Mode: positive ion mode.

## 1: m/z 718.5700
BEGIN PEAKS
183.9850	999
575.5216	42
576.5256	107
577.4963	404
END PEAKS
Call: Ion formula probably C40H81NO7P+. A better scan would help confirm this. Much of the strong signal is not assigned to this ion. Eluted at 53.2 min.

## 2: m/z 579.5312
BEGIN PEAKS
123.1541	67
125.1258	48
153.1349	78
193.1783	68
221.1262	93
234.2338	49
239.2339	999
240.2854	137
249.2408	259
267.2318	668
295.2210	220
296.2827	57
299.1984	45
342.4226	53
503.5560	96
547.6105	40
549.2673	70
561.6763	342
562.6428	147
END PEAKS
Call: The ion is C37H71O4+. A better scan would help confirm this. Eluted at 53.2 min.

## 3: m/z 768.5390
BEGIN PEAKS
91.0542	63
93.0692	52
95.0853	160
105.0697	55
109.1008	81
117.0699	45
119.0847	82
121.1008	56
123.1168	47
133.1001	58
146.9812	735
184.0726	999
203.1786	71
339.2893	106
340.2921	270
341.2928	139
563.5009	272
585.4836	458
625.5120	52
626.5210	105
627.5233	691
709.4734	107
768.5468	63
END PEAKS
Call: Precursor loses C2H8NO4P to 627.5233. Small ions: 133.1001 C10H13+, 121.1008 C9H13+, 119.0847 C9H11+, 109.1008 C8H13+, 105.0697 C8H9+, 95.0853 C7H11+, 93.0692 C7H9+, 91.0542 C7H7+. Formula: undetermined. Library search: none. Eluted at 53.1 min.

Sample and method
Organism: Mus musculus
Acquired on: LTQ Orbitrap Velos
Treatment: mock (PBS)
Method: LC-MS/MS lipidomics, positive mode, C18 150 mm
Material: brain cortex
Time: 4 days
Extract: MPLEx chloroform/methanol, lipid phase
Strain: C57BL/6J
Study: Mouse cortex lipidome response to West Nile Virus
